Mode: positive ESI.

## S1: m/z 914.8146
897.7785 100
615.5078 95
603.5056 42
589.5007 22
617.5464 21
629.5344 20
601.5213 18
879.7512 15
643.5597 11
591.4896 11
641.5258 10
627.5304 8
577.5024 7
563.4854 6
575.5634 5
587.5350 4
The ion is C58H108NO6+. tR 1669 s.

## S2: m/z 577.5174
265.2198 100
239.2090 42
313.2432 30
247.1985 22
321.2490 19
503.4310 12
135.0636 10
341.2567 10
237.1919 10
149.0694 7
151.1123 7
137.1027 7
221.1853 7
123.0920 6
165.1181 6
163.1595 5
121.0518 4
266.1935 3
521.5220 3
Ion formula probably C37H69O4+. This scan alone may not settle the call. tR 1680 s.

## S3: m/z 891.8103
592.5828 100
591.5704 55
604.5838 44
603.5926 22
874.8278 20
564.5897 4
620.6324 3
Ion formula probably C55H107N2O6+. Another ion of the same compound would help confirm this. tR 1680 s.

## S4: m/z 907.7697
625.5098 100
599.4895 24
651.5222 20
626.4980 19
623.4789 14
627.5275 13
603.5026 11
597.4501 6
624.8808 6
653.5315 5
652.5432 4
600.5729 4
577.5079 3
Ion formula probably C57H104NaO6+. tR 1683 s.

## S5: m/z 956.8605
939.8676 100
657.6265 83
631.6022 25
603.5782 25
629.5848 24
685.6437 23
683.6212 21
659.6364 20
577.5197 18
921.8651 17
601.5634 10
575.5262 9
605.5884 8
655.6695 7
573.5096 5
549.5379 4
Ion formula probably C61H114NO6+. tR 1706 s.

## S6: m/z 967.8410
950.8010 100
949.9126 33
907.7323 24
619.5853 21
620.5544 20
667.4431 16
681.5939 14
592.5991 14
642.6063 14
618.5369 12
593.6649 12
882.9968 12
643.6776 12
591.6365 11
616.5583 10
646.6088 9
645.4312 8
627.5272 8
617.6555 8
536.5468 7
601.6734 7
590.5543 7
The ion is C61H111N2O6+. Another ion of the same compound would help confirm this. tR 1667 s.

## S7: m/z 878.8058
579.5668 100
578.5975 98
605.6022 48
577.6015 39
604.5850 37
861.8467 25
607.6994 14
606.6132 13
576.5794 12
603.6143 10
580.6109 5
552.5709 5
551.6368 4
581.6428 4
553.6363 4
The ion is C55H106NO6+. What was isolated is the M+2 isotope of that ion. tR 1682 s.

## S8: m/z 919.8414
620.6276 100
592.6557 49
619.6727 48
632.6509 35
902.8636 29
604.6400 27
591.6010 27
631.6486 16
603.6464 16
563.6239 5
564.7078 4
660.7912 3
Ion formula probably C57H111N2O6+. Another ion of the same compound would help confirm this. tR 1706 s.

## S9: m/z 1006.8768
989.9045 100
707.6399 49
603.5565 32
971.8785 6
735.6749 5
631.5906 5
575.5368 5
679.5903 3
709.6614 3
Ion formula probably C65H116NO6+. This scan alone may not settle the call. Some main peaks are unassigned, so the spectrum may be mixed. tR 1691 s.

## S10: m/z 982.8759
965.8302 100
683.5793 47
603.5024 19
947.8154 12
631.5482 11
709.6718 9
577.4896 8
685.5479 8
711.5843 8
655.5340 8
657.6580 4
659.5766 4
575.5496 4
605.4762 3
Ion formula probably C63H116NO6+. Some main peaks are unassigned, so the spectrum may be mixed. tR 1709 s.

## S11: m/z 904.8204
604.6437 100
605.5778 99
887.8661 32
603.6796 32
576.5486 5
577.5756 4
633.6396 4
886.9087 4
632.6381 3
Ion formula probably C57H108NO6+. What was isolated is the M+2 isotope of that ion. tR 1674 s.

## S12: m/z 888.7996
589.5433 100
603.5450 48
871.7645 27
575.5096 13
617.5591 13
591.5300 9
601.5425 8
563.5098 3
Ion formula probably C56H106NO6+. tR 1663 s.
Peak assignments: 589.5433 C38H71NO3+•

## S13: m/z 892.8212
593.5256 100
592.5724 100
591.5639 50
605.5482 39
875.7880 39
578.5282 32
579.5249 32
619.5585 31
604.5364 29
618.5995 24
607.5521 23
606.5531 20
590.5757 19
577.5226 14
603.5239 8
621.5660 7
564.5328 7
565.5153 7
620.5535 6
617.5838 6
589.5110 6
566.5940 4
Ion formula probably C56H108NO6+. What was isolated is the M+2 isotope of that ion. tR 1691 s.

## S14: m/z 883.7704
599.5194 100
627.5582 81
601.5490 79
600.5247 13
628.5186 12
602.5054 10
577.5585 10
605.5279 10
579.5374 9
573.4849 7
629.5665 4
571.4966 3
The ion is C55H104NaO6+. This scan alone may not settle the call. tR 1707 s.

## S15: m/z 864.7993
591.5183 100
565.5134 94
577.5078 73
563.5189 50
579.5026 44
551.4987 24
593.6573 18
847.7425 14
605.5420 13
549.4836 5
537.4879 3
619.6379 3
The ion is C54H106NO6+. tR 1696 s.

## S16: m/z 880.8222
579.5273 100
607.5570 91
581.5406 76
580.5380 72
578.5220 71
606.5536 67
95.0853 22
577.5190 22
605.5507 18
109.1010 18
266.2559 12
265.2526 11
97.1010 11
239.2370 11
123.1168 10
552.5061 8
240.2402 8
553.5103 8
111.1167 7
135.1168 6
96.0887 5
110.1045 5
The ion is C55H108NO6+. What was isolated is the M+2 isotope of that ion. tR 1703 s.

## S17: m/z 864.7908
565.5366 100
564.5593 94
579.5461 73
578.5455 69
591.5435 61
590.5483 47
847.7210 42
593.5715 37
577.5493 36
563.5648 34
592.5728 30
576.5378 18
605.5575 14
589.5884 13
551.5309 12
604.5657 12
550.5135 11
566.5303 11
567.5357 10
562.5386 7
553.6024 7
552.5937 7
Ion formula probably C54H104NO6+. What was isolated is the M+2 isotope of that ion. tR 1667 s.

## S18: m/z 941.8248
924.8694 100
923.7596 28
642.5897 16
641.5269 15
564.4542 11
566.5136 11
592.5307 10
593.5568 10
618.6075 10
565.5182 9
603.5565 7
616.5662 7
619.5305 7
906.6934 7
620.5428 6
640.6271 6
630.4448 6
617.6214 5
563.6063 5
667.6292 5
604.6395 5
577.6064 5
Ion formula probably C59H109N2O6+. Another ion of the same compound would help confirm this. tR 1659 s.

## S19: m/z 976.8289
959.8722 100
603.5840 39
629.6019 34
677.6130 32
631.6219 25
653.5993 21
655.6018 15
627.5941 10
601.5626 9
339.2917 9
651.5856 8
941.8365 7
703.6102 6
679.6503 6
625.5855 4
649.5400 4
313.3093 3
Ion formula probably C63H110NO6+. tR 1656 s.

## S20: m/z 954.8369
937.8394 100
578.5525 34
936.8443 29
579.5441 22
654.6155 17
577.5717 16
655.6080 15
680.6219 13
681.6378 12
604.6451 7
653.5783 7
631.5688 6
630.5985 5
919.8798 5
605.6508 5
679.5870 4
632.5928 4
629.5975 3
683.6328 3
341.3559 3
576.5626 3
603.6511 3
The ion is C61H110NO6+. What was isolated is the M+2 isotope of that ion. tR 1671 s.

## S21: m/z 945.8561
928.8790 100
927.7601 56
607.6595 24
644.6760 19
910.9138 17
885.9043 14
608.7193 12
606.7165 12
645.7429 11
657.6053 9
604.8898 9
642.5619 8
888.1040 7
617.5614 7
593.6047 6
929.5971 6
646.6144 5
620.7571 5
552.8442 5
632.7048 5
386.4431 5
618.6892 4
The ion is C59H113N2O6+. Another ion of the same compound would help confirm this. Some main peaks are unassigned, so the spectrum may be mixed. tR 1703 s.

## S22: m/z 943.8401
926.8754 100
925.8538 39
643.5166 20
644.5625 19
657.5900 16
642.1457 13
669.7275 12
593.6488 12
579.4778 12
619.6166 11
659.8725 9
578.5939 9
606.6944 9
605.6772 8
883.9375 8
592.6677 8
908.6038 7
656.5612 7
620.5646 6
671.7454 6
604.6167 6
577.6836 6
The ion is C59H111N2O6+. Another ion of the same compound would help confirm this. tR 1678 s.

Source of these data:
Source: Homo sapiens
Instrument: LTQ Orbitrap Velos
Study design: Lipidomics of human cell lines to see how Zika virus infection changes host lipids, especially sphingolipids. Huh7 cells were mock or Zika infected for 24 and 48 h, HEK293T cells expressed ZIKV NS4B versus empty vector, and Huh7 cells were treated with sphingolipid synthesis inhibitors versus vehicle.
Treatment: mock infection
Strain: Huh7 cell line
Method: positive ion mode lipidomics, LC-MS/MS
Time: 24 h post infection
Material: cultured cells (lipid extract)
Study: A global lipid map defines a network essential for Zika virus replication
